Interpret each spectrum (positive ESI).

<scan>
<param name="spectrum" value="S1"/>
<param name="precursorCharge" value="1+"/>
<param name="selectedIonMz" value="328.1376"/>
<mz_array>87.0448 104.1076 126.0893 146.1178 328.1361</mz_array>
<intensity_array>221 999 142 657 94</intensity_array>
<ion>"C4H7O2+" "C5H14NO+" "C5H13NNaO+" "C7H16NO2+" "C13H23NNaO7+ (precursor)"</ion>
</scan>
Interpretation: Best ion formula, uncertain: C13H23NNaO7+. This ion alone may not settle the call. (p = 0.79). Retention time: 55 s.

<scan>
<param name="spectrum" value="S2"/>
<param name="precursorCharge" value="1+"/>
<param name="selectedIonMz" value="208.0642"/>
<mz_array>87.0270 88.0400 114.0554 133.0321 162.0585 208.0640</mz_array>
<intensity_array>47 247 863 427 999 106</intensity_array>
<ion>"C4H7S+" "C3H6NO2+" "C5H8NO2+" "C5H9O2S+ (piece *C(CCSC)C(=O)O)" "C6H12NO2S+" "C7H14NO4S+ (precursor)"</ion>
</scan>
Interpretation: Likely 2-(carboxymethylamino)-4-methylsulfanylbutanoic acid, CSCCC(NCC(=O)O)C(=O)O (C7H13NO4S, [M+H]+). (p = 0.74). Retention time: 33 s.
Structure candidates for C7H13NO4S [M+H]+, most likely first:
0.74 2-(carboxymethylamino)-4-methylsulfanylbutanoic acid, CSCCC(NCC(=O)O)C(=O)O
0.26 something else

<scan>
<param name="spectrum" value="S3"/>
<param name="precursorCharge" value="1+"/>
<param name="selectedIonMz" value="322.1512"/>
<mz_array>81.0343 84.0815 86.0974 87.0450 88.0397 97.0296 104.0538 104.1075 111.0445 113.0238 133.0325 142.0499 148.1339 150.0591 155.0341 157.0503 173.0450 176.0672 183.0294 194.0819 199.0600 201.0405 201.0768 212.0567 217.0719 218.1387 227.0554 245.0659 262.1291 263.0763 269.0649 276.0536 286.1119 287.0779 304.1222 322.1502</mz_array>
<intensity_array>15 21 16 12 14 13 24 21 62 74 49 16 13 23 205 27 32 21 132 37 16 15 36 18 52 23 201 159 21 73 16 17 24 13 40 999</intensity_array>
<ion>"C5H5O+" "C5H10N+" "C5H12N+" "C4H7O2+" "C3H6NO2+" "C5H5O2+" "" "C5H14NO+" "C6H7O2+" "C5H5O3+" "" "C6H8NO3+" "C7H18NO2+" "" "C7H7O4+" "C7H9O4+" "C7H9O5+" "" "" "C10H12NO3+" "" "" "C9H13O5+" "" "C9H13O6+" "C10H20NO4+" "C10H11O6+" "C10H13O7+" "C11H20NO6+" "C10H15O8+" "" "" "" "" "" "C13H24NO8+ (precursor)"</ion>
</scan>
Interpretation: Best ion formula, uncertain: C13H24NO8+. (p = 0.75). Retention time: 34 s.

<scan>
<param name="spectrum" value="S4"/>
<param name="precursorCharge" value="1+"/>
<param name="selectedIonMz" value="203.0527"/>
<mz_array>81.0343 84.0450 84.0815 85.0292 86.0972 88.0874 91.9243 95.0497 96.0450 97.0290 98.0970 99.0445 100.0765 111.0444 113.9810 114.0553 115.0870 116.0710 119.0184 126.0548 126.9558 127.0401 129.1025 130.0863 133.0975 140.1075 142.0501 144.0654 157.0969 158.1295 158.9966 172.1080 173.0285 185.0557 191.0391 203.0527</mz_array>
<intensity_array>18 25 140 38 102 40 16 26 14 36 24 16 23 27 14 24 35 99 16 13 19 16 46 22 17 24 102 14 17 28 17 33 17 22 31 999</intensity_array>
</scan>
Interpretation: By mass alone: 96.0450 C5H6NO+, 84.0450 C4H6NO+. Retention time: 29 s.

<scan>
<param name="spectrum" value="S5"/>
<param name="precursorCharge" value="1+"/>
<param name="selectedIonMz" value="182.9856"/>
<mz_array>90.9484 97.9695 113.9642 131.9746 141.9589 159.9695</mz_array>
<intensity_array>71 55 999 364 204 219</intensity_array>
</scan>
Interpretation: Reads as inorganic or metal-containing ion. (p = 0.80). Retention time: 56 s.

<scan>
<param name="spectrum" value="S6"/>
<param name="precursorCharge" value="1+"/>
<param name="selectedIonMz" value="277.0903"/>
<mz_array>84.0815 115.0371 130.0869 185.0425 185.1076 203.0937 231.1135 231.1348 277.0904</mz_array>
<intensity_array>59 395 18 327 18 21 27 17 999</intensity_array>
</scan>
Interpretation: Precursor loses C6H10O5 to 115.0371. By mass alone: 84.0815 C5H10N+. Retention time: 32 s.

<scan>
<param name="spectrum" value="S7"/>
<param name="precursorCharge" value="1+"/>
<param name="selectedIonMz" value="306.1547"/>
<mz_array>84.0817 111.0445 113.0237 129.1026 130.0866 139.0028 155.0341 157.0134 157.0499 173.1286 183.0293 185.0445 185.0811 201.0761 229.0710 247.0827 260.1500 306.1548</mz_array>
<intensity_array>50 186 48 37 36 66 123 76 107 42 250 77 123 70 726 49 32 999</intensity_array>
<ion>"C5H10N+" "C6H7O2+" "C5H5O3+" "" "C6H12NO2+" "" "C7H7O4+" "C6H5O5+" "C7H9O4+" "" "" "" "C9H13O4+" "C9H13O5+" "C10H13O6+" "C10H15O7+" "C12H22NO5+" "C13H24NO7+ (precursor)"</ion>
</scan>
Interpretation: Best ion formula, uncertain: C13H24NO7+. (p = 0.81). Retention time: 51 s.

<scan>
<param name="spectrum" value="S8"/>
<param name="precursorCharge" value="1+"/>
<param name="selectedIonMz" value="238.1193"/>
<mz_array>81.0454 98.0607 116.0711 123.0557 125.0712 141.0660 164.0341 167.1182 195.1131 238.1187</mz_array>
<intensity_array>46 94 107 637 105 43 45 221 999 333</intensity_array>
<ion>"C4H5N2+" "C5H8NO+" "C5H10NO2+" "C6H7N2O+" "C6H9N2O+" "C6H9N2O2+" "C8H6NO3+" "C9H15N2O+" "C10H15N2O2+" "C11H16N3O3+ (precursor)"</ion>
</scan>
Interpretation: C11H16N3O3+; most likely C11H15N3O3 as [M+H]+. No structure assigned. (p = 0.82). Retention time: 45 s.
Structure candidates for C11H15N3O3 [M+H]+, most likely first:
0.20 O=C(O)C1CCCN1C(=O)CCc1c[nH]cn1 (in silico)
0.80 something else

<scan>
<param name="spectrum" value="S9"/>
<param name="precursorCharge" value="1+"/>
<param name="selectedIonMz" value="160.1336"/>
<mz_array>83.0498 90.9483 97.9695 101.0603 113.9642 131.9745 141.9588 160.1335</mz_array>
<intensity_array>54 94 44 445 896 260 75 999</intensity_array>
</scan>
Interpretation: Best ion formula, uncertain: C8H18NO2+. Retention time: 30 s.

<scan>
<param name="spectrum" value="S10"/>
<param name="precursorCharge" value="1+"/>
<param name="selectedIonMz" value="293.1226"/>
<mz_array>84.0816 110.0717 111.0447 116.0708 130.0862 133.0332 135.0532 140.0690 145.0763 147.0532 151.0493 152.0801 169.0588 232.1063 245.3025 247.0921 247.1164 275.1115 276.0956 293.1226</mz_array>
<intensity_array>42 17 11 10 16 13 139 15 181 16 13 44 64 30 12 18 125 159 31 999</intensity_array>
<ion>"C5H10N+" "C5H8N3+" "C6H7O2+" "C5H10NO2+" "C6H12NO2+" "" "C5H8N2NaO+" "C5H11NNaO2+" "C9H9N2+" "C6H8N2NaO+" "" "C5H11N3NaO+" "C5H10N2NaO3+" "C10H15N3NaO2+" "" "" "C10H16N4NaO2+" "C11H16N4NaO3+" "C11H15N3NaO4+" "C11H18N4NaO4+ (precursor)"</ion>
</scan>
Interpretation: C11H18N4NaO4+; most likely C11H18N4O4 as [M+Na]+. No structure assigned. A better scan would help confirm this. (p = 0.87). Retention time: 39 s.

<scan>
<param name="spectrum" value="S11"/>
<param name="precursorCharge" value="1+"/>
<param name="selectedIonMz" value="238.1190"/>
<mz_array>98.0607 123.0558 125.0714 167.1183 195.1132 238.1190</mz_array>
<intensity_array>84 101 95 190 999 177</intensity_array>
<ion>"C5H8NO+" "C6H7N2O+" "C6H9N2O+" "C9H15N2O+" "C10H15N2O2+" "C11H16N3O3+ (precursor)"</ion>
</scan>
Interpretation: Best ion formula, uncertain: C11H16N3O3+. A better scan would help confirm this. (p = 0.89). Retention time: 56 s.

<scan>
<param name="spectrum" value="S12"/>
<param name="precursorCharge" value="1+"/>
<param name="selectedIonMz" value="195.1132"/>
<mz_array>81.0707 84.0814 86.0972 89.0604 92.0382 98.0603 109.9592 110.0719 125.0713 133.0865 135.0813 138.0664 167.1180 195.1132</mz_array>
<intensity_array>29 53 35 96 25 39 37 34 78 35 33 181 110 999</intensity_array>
<ion>"C6H9+" "C5H10N+" "C5H12N+" "" "" "C5H8NO+" "" "" "C6H9N2O+" "" "C9H11O+" "" "C9H15N2O+" "C10H15N2O2+ (precursor)"</ion>
</scan>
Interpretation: Best ion formula, uncertain: C10H15N2O2+. May be an in-source fragment. (p = 0.54). Retention time: 51 s.

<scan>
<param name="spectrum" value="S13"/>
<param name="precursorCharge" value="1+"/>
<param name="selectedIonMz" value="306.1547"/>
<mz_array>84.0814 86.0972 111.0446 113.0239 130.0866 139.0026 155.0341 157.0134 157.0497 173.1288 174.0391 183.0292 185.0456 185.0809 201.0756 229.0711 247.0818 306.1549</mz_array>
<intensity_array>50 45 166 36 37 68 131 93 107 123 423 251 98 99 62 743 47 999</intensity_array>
<ion>"C5H10N+" "C5H12N+" "C6H7O2+" "C5H5O3+" "C6H12NO2+" "" "C7H7O4+" "C6H5O5+" "C7H9O4+" "" "" "" "" "C9H13O4+" "C9H13O5+" "C10H13O6+" "C10H15O7+" "C13H24NO7+ (precursor)"</ion>
</scan>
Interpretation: Best ion formula, uncertain: C13H24NO7+. (p = 0.81). Retention time: 45 s.

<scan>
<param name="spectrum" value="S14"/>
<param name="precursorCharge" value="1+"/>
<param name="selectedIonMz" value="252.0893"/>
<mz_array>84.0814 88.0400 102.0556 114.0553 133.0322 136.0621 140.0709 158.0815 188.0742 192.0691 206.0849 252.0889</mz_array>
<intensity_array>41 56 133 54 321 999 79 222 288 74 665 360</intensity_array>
<ion>"C5H10N+" "C3H6NO2+" "C4H8NO2+" "C5H8NO2+" "C5H9O2S+" "" "C7H10NO2+" "C7H12NO3+" "C8H14NO2S+" "C7H14NO3S+" "C8H16NO3S+" "C9H18NO5S+ (precursor)"</ion>
</scan>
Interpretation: C9H18NO5S+; most likely C9H17NO5S as [M+H]+. No structure assigned. A better scan would help confirm this. (p = 0.78). Retention time: 37 s.
Structure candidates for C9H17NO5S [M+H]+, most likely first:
0.11 CSCCC(NC(C(=O)O)C(C)O)C(=O)O (in silico)
0.04 CSCCC(NC(CCO)C(=O)O)C(=O)O (in silico)
0.85 something else

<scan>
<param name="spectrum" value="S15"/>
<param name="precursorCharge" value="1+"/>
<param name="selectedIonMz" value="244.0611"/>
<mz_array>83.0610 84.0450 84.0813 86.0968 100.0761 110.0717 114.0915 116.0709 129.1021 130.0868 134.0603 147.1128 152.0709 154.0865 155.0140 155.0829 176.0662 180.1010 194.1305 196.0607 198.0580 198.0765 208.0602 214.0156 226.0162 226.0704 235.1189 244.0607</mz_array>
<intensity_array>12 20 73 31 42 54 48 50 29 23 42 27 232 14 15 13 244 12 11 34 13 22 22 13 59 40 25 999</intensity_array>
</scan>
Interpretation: By mass alone: 110.0717 C5H8N3+. Retention time: 39 s.

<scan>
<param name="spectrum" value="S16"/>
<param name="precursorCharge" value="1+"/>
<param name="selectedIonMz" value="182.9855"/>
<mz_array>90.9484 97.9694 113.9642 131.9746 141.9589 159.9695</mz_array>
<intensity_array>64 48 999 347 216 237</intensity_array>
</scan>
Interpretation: Reads as inorganic or metal-containing ion. (p = 0.80). Retention time: 44 s.

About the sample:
Organism: Mus musculus
Acquired on: Q Exactive
Study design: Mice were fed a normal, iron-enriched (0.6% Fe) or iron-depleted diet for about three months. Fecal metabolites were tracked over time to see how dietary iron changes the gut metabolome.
This injection: extract: methanol-water (4:1); health: healthy; method: C18 reverse phase, positive ESI, Q Exactive; treatment: iron-deficient diet; time: day 96; material: feces
Title: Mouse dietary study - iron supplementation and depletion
